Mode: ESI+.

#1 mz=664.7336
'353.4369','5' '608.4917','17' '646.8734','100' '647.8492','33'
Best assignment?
Reads as inorganic or metal-containing ion. This scan alone may not settle the call. It comes off at 77.0 min.

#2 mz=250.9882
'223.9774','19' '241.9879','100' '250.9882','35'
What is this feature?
Reads as inorganic or metal-containing ion. This scan alone may not settle the call. It comes off at 77.0 min.

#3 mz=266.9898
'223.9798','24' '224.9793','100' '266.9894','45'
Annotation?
Reads as inorganic or metal-containing ion. It comes off at 77.3 min.

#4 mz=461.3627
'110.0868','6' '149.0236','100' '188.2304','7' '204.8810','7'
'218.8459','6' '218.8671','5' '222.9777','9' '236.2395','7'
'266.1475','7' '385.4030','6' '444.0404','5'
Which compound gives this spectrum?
Tentative composition C29H49O4+. It comes off at 77.5 min.
Annotated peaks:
  149.0236 C8H5O3+
Candidates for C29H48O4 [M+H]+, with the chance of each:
  0.20 1-O-decyl 2-O-undecyl benzene-1,2-dicarboxylate, CCCCCCCCCCCOC(=O)c1ccccc1C(=O)OCCCCCCCCCC
  0.06 1-O-decyl 2-O-(9-methyldecyl) benzene-1,2-dicarboxylate, CCCCCCCCCCOC(=O)c1ccccc1C(=O)OCCCCCCCCC(C)C
  0.04 1-O-hexadecyl 2-O-(3-methylbutyl) benzene-1,2-dicarboxylate, CCCCCCCCCCCCCCCCOC(=O)c1ccccc1C(=O)OCCC(C)C
  0.04 2-O-(8-methylnonyl) 1-O-undecyl benzene-1,2-dicarboxylate, CCCCCCCCCCCOC(=O)c1ccccc1C(=O)OCCCCCCCC(C)C
  0.04 2-O-hexan-3-yl 1-O-pentadecyl benzene-1,2-dicarboxylate, CCCCCCCCCCCCCCCOC(=O)c1ccccc1C(=O)OC(CC)CCC
  0.62 other

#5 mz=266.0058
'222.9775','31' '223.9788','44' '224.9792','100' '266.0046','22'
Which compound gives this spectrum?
Reads as inorganic or metal-containing ion. It comes off at 77.5 min.

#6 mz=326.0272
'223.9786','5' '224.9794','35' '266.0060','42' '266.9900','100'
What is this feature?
Precursor loses C2H4O2 to 266.0060. Tentative formulas, best first: C14H7F3NO5+ 0.35. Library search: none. It comes off at 77.9 min.

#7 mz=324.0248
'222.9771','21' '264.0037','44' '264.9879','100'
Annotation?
Precursor loses C2H4O2 to 264.0037. Tentative formulas, best first: C11H12NNaO7P+ 0.25. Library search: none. It comes off at 78.0 min.

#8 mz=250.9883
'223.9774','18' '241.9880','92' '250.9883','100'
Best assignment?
Reads as inorganic or metal-containing ion. This scan alone may not settle the call. It comes off at 78.3 min.

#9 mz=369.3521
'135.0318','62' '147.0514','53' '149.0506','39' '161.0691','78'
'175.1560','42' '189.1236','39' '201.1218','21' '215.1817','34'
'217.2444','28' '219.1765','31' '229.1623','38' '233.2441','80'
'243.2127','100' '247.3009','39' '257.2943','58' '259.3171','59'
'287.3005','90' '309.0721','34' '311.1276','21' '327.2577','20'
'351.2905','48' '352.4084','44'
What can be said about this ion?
The ion is C27H45+. This scan alone may not settle the call. Some main peaks are unassigned, so the spectrum may be mixed. It comes off at 78.4 min.

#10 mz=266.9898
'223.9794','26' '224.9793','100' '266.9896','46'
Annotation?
Reads as inorganic or metal-containing ion. It comes off at 78.4 min.

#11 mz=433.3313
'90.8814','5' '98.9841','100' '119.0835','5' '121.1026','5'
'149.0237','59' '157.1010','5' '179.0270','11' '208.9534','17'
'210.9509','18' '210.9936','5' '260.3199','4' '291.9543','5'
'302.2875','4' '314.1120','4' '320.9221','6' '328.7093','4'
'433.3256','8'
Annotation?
Tentative composition C27H45O4+. Some main peaks are unassigned, so the spectrum may be mixed. It comes off at 78.8 min.

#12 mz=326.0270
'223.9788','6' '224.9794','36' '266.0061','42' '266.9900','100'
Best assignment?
Precursor loses C2H4O2 to 266.0061. Tentative formulas, best first: C12H12N3O4S2+ 0.82. If right, neutral C12H11N3O4S2, [M+H]+. Under C12H12N3O4S2+: main product ions: 266.9900 C10H7N2O3S2+, 266.0061 C10H8N3O2S2+, 224.9794 C8H5N2O2S2+, 223.9788 C4H6N3O4S2+. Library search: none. It comes off at 78.9 min.

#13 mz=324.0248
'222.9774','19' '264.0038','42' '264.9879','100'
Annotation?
Precursor loses C2H4O2 to 264.0038. Tentative formulas, best first: C11H12NNaO7P+ 0.27. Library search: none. It comes off at 78.9 min.

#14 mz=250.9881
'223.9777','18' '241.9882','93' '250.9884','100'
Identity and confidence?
Reads as inorganic or metal-containing ion. This scan alone may not settle the call. It comes off at 79.3 min.

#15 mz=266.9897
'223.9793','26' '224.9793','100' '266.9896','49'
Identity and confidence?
Reads as inorganic or metal-containing ion. It comes off at 79.5 min.

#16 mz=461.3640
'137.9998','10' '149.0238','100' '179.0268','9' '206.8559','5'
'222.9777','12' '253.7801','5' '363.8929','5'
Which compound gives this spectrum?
Ion C29H49O4+, likely [M+H]+ of C29H48O4; structure open. Class: Benzene and substituted derivatives. It comes off at 79.7 min.
Annotated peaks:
  149.0238 C8H5O3+
Candidates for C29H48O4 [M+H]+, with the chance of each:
  0.15 1-O-decyl 2-O-undecyl benzene-1,2-dicarboxylate, CCCCCCCCCCCOC(=O)c1ccccc1C(=O)OCCCCCCCCCC
  0.05 2-henicosoxycarbonylbenzoic acid, CCCCCCCCCCCCCCCCCCCCCOC(=O)c1ccccc1C(=O)O
  0.04 1-O-octyl 2-O-tridecyl benzene-1,2-dicarboxylate, CCCCCCCCCCCCCOC(=O)c1ccccc1C(=O)OCCCCCCCC
  0.76 other

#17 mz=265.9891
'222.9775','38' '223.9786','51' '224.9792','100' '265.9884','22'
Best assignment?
Reads as inorganic or metal-containing ion. It comes off at 79.8 min.

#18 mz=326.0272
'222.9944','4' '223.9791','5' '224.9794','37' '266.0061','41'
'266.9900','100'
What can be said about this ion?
Precursor loses C2H4O2 to 266.0061. Tentative formulas, best first: C12H12N3O4S2+ 0.62. If right, neutral C12H11N3O4S2, [M+H]+. Under C12H12N3O4S2+: main product ions: 266.9900 C10H7N2O3S2+, 266.0061 C10H8N3O2S2+, 224.9794 C8H5N2O2S2+, 223.9791 C4H6N3O4S2+. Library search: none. It comes off at 80.0 min.

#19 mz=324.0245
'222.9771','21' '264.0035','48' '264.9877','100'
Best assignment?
Precursor loses C2H4O2 to 264.0035. Tentative formulas, best first: C11H12NNaO7P+ 0.39. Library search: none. It comes off at 80.0 min.

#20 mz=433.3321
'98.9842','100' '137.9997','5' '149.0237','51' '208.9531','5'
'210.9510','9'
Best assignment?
Tentative composition C27H45O4+. Some main peaks are unassigned, so the spectrum may be mixed. It comes off at 80.0 min.

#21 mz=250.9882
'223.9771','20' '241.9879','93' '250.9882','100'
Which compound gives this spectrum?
Reads as inorganic or metal-containing ion. It comes off at 80.3 min.

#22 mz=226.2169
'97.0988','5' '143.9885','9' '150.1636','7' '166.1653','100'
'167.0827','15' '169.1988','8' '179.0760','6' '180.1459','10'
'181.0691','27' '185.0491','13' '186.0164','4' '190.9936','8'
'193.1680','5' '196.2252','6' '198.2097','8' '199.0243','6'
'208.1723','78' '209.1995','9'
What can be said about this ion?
The ion is C14H28NO+. This scan alone may not settle the call. Some main peaks are unassigned, so the spectrum may be mixed. It comes off at 80.5 min.

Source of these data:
Sample origin: Homo sapiens
Instrument: LTQ Orbitrap Velos
Treatment: mock infection (no virus)
Method: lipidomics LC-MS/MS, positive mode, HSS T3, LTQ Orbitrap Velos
Material: primary lung fibroblasts
Time: 12 h
Title: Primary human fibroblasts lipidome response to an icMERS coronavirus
